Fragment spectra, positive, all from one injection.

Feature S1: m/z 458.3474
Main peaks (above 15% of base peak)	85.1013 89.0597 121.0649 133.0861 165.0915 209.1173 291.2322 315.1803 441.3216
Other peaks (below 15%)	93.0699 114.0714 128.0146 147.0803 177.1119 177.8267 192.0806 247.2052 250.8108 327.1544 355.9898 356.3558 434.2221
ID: Mass differences fit NH3 to 441.3216. Fragments: 441.3216 C25H45O6+, 315.1803 C16H27O6+, 209.1173 C12H17O3+, 165.0915 C10H13O2+, 121.0649 C8H9O+, 85.1013 C6H13+. [M+NH4]+ of C25H44O6; a weak lead is CCCCCCCCCc1ccc(OCCOCCOCCOCCOCCO)cc1 or something close to it. Likely class: Benzene and substituted derivatives. Estimated probability 0.51. Retention time: 323 s.
Structure candidates for C25H44O6 [M+NH4]+, most likely first: CCCCCCC(C)(C)c1ccc(OCCOCCOCCOCCOCCO)cc1 (28%); CCCCCCCCCc1ccc(OCCOCCOCCOCCOCCO)cc1 (14%); not listed (58%)

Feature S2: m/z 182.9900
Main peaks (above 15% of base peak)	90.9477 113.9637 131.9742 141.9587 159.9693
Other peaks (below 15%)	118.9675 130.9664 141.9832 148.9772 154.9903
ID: Likely inorganic or metal-containing ion. Estimated probability 0.80. Retention time: 304 s.

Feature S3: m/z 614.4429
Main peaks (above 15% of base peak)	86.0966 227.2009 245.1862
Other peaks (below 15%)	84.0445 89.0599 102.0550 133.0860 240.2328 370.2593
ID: Low-mass fragments fit 133.0860 C6H13O3+, 102.0550 C4H8NO2+, 89.0599 C4H9O2+, 86.0966 C5H12N+, 84.0445 C4H6NO+. Possible markers: 86.0966 (leucine or isoleucine immonium). Retention time: 318 s.

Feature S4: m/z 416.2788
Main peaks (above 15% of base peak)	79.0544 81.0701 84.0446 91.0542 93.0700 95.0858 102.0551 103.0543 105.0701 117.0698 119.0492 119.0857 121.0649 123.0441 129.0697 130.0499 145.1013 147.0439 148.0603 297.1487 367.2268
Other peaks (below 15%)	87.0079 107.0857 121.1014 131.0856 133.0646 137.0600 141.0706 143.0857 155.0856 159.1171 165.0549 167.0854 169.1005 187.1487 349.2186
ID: Candidate ion formulas, none certain: C25H38NO4+ 0.70. If right, neutral C25H37NO4, [M+H]+. If C25H38NO4+: assigned ions: 367.2268 C24H31O3+, 148.0603 C5H10NO4+, 147.0439 C9H7O2+, 119.0492 C8H7O+. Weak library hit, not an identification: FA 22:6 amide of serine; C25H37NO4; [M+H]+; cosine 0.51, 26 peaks. Retention time: 315 s.

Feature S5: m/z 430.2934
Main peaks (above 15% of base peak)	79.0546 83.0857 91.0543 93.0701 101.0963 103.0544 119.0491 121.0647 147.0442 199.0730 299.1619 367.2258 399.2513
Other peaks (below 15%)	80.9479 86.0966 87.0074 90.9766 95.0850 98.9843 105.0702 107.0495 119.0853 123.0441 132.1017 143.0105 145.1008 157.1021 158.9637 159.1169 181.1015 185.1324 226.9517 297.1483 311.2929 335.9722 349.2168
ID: Mass differences fit CH5N to 399.2513. Low-mass fragments fit 103.0544 C8H7+, 101.0963 C6H13O+, 93.0701 C7H9+, 91.0543 C7H7+, 83.0857 C6H11+. Possible markers: 91.0543 (benzyl or tropylium). Retention time: 315 s.

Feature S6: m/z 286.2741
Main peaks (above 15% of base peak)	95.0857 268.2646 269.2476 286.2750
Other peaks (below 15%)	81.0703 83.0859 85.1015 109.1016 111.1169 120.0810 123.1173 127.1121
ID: Mass differences fit NH3 to 269.2476, H2O to 268.2646. Fragments: 269.2476 C17H33O2+, 268.2646 C17H34NO+, 95.0857 C7H11+. [M+H]+ of C17H35NO2; probably Pentadecanoyl Ethanolamide, CCCCCCCCCCCCCCC(=O)NCCO or a near isomer. Likely class: Organonitrogen compounds. Estimated probability 0.84. Retention time: 321 s.
Structure candidates for C17H35NO2 [M+H]+, most likely first: Pentadecanoyl Ethanolamide, CCCCCCCCCCCCCCC(=O)NCCO (13%); not listed (87%)

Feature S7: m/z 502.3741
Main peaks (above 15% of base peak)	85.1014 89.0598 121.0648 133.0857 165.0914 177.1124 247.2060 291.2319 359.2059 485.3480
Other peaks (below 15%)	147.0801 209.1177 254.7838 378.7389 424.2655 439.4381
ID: Mass differences fit NH3 to 485.3480. Assigned ions: 485.3480 C27H49O7+, 359.2059 C18H31O7+, 165.0914 C10H13O2+, 121.0648 C8H9O+. [M+NH4]+ of C27H48O7; a weak lead is CCCCCCCCCc1ccc(OCCOCCOCCOCCOCCOCCO)cc1 or something close to it. Estimated probability 0.51. Retention time: 323 s.
Structure candidates for C27H48O7 [M+NH4]+, most likely first: CCCCCCC(C)(C)c1ccc(OCCOCCOCCOCCOCCOCCO)cc1 (21%); CCCCCCCCCc1ccc(OCCOCCOCCOCCOCCOCCO)cc1 (14%); not listed (65%)

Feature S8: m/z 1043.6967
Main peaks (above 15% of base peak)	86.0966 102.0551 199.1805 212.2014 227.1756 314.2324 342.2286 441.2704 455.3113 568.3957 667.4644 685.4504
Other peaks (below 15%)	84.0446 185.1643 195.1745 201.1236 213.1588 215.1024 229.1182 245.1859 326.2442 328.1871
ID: C51H95N8O14+; most likely C51H91N7O14 as [M+NH4]+. No structure assigned. Estimated probability 0.86. Retention time: 321 s.
Structure candidates for C51H91N7O14 [M+NH4]+, most likely first: CC(C)CCCCCCCC(O)CC(=O)NC(CCC(=O)O)C(=O)NC(CC(C)C)C(=O)NC(CC(C)C)C(=O)NC(C(=O)NC(CC(=O)O)C(=O)NC(CC(C)C)C(=O)NC(CC(C)C)C(=O)O)C(C)C (48%); not listed (52%)

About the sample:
Organism: Bacillus
MS platform: Q Exactive
Study design: Bacillus strain 6639 was grown on solid medium at two temperatures, 30 C and 37 C, to compare its metabolite profiles. Uninoculated medium runs serve as controls.
Run details: medium: M solid medium; setting: 37 C incubation; strain: 6639
Study: Bacillus 6639
Keywords: Bacillus 6639
